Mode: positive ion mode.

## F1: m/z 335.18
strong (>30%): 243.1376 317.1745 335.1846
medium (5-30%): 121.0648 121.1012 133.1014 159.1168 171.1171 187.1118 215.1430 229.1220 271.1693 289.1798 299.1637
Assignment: Likely calcium adduct ion: CaC14H33NO3S+. Estimated probability 0.60. RT 7.9 min.

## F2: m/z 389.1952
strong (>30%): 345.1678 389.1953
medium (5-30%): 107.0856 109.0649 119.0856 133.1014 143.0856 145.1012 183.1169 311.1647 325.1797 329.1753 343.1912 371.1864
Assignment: Low-mass fragments fit 143.0856 C11H11+, 119.0856 C9H11+, 109.0649 C7H9O+, 107.0856 C8H11+. Formula: undetermined. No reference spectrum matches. RT 8.0 min.

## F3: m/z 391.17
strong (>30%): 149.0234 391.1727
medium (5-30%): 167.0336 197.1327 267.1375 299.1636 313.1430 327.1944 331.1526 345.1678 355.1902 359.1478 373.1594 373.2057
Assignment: Formula: undetermined. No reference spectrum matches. RT 7.7 min.

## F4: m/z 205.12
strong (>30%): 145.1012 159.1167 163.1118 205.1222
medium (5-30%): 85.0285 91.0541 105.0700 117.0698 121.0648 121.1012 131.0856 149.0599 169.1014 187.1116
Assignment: Low-mass fragments fit 163.1118 C11H15O+, 131.0856 C10H11+, 121.1012 C9H13+, 85.0285 C4H5O2+. Formula: undetermined. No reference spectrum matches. RT 7.9 min.

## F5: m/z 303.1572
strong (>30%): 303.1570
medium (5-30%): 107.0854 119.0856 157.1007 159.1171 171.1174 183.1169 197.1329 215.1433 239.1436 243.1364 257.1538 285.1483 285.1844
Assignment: Low-mass fragments fit 159.1171 C12H15+, 119.0856 C9H11+, 107.0854 C8H11+. Formula: undetermined. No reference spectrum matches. RT 7.7 min.

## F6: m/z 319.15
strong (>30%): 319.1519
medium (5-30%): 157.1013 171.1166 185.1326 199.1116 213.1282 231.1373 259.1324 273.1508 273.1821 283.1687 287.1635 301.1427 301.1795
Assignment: Formula: undetermined. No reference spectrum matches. RT 8.3 min.

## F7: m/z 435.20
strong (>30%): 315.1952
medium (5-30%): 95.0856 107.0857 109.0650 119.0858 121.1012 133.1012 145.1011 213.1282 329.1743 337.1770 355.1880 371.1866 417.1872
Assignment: Low-mass fragments fit 121.1012 C9H13+, 119.0858 C9H11+, 109.0650 C7H9O+, 107.0857 C8H11+, 95.0856 C7H11+. Formula: undetermined. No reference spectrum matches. RT 7.8 min.

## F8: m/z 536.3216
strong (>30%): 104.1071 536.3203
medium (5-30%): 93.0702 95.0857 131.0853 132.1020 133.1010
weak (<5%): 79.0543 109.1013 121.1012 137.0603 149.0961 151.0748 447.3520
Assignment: Low-mass fragments fit 132.1020 C6H14NO2+, 131.0853 C10H11+, 104.1071 C5H14NO+, 95.0857 C7H11+, 93.0702 C7H9+. Formula: undetermined. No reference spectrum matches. RT 8.3 min.

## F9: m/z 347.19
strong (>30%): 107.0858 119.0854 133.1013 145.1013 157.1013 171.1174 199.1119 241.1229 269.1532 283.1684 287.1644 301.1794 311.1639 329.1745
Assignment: Likely calcium adduct ion: CaC16H34NO2Cl+. Estimated probability 0.64. RT 8.3 min.

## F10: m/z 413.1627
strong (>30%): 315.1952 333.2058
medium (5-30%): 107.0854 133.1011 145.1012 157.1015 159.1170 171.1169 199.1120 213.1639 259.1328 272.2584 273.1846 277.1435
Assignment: Low-mass fragments fit 171.1169 C13H15+, 159.1170 C12H15+, 107.0854 C8H11+. Formula: undetermined. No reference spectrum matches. RT 7.8 min.

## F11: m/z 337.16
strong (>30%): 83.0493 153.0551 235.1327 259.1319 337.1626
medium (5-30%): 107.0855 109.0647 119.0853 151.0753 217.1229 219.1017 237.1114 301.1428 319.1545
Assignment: Likely calcium adduct ion: CaC13H31NO4S+. Estimated probability 0.55. RT 8.1 min.

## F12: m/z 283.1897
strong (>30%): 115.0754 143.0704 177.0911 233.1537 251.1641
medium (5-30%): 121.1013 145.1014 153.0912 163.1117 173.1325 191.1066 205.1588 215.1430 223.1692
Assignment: Low-mass fragments fit 163.1117 C11H15O+, 143.0704 C7H11O3+, 121.1013 C9H13+, 115.0754 C6H11O2+. Formula: undetermined. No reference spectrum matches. RT 7.7 min.

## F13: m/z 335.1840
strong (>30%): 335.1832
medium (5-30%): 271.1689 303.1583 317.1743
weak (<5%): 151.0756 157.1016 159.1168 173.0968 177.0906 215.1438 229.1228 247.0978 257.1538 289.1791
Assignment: Low-mass fragments fit 159.1168 C12H15+. Formula: undetermined. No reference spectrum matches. RT 8.2 min.

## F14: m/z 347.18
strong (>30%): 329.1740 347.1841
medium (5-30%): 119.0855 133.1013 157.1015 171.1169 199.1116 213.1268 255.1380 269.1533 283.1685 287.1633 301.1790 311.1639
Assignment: Low-mass fragments fit 171.1169 C13H15+, 119.0855 C9H11+. Formula: undetermined. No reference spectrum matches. RT 7.8 min.

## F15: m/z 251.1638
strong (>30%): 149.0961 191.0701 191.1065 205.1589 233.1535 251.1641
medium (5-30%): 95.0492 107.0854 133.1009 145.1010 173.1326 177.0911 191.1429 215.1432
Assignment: Low-mass fragments fit 173.1326 C13H17+, 149.0961 C10H13O+, 107.0854 C8H11+, 95.0492 C6H7O+. Formula: undetermined. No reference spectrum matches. RT 7.9 min.

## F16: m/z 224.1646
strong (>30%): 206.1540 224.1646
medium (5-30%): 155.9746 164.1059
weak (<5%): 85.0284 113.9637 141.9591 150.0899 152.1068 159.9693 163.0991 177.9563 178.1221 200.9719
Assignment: Formula: undetermined. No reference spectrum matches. RT 8.0 min.

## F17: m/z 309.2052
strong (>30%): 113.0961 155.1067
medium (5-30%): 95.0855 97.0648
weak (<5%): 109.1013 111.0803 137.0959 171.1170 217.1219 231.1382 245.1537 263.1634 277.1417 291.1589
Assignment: Possibly a dimer of the ion at 155.1067. Low-mass fragments fit 155.1067 C9H15O2+, 113.0961 C7H13O+, 97.0648 C6H9O+, 95.0855 C7H11+. Formula: undetermined. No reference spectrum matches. RT 7.8 min.

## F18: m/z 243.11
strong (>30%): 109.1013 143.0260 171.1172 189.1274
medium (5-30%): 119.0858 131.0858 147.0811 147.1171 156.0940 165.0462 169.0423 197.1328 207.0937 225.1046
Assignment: Low-mass fragments fit 171.1172 C13H15+, 147.1171 C11H15+, 131.0858 C10H11+, 119.0858 C9H11+, 109.1013 C8H13+. Formula: undetermined. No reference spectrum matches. RT 8.2 min.

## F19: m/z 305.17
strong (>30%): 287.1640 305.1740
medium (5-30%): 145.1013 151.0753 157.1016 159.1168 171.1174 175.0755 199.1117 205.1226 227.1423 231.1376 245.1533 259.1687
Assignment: Low-mass fragments fit 171.1174 C13H15+, 159.1168 C12H15+. Formula: undetermined. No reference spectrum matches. RT 8.0 min.

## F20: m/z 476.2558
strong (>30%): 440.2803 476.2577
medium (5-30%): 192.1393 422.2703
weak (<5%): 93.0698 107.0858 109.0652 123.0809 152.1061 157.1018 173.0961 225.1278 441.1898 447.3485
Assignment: Low-mass fragments fit 123.0809 C8H11O+, 109.0652 C7H9O+, 107.0858 C8H11+, 93.0698 C7H9+. Formula: undetermined. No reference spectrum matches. RT 7.7 min.

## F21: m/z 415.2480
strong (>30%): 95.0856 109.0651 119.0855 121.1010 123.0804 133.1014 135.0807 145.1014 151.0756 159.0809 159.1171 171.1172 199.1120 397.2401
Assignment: Low-mass fragments fit 171.1172 C13H15+, 159.1171 C12H15+, 135.0807 C9H11O+, 123.0804 C8H11O+, 121.1010 C9H13+, 119.0855 C9H11+, 109.0651 C7H9O+, 95.0856 C7H11+. Formula: undetermined. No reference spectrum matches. RT 8.2 min.

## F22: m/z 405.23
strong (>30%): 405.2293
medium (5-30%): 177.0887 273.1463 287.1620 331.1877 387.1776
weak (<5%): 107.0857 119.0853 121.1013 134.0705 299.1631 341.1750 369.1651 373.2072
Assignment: Low-mass fragments fit 121.1013 C9H13+, 119.0853 C9H11+, 107.0857 C8H11+. Formula: undetermined. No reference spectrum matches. RT 7.9 min.

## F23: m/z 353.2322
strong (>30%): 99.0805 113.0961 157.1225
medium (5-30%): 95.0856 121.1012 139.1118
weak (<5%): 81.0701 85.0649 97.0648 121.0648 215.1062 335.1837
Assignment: Low-mass fragments fit 157.1225 C9H17O2+, 139.1118 C9H15O+, 121.1012 C9H13+, 113.0961 C7H13O+, 99.0805 C6H11O+, 95.0856 C7H11+. Formula: undetermined. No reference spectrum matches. RT 8.1 min.

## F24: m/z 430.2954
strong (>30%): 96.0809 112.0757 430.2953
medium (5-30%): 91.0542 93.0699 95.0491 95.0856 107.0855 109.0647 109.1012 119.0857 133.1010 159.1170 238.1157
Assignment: Low-mass fragments fit 159.1170 C12H15+, 119.0857 C9H11+, 112.0757 C6H10NO+, 109.1012 C8H13+, 109.0647 C7H9O+, 107.0855 C8H11+, 96.0809 C6H10N+, 95.0856 C7H11+, 95.0491 C6H7O+, 93.0699 C7H9+, 91.0542 C7H7+. Formula: undetermined. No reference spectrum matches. RT 8.2 min.

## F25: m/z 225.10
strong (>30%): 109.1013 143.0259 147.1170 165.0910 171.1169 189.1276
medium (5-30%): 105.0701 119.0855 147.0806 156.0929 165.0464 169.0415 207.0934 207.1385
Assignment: Low-mass fragments fit 119.0855 C9H11+, 109.1013 C8H13+, 105.0701 C8H9+. Formula: undetermined. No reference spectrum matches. RT 8.2 min.

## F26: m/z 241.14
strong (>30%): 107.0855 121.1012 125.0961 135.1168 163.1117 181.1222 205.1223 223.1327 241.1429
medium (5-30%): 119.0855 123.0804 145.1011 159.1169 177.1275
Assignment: Formula: undetermined. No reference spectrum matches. RT 8.3 min.

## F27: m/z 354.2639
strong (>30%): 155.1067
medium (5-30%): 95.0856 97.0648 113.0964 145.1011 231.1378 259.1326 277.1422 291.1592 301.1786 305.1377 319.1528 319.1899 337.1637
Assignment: Low-mass fragments fit 155.1067 C9H15O2+, 113.0964 C7H13O+, 97.0648 C6H9O+, 95.0856 C7H11+. Formula: undetermined. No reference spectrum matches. RT 7.8 min.

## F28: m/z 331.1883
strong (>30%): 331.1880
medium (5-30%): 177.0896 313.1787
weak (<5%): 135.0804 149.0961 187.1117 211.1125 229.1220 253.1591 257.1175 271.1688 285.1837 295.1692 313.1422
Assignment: Low-mass fragments fit 149.0961 C10H13O+, 135.0804 C9H11O+. Formula: undetermined. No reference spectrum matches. RT 7.6 min.

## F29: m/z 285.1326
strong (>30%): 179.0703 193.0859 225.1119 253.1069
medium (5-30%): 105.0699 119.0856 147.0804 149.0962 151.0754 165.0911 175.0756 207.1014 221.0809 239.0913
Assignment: Low-mass fragments fit 149.0962 C10H13O+, 119.0856 C9H11+, 105.0699 C8H9+. Formula: undetermined. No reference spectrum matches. RT 8.1 min.

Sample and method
Source given for the study: environmental samples
Mass spectrometer: Q Exactive
Latitude and longitude as deposited: 34.85 N, 121.60 W
Extract: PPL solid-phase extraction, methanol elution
Material: seawater dissolved organic matter
Method: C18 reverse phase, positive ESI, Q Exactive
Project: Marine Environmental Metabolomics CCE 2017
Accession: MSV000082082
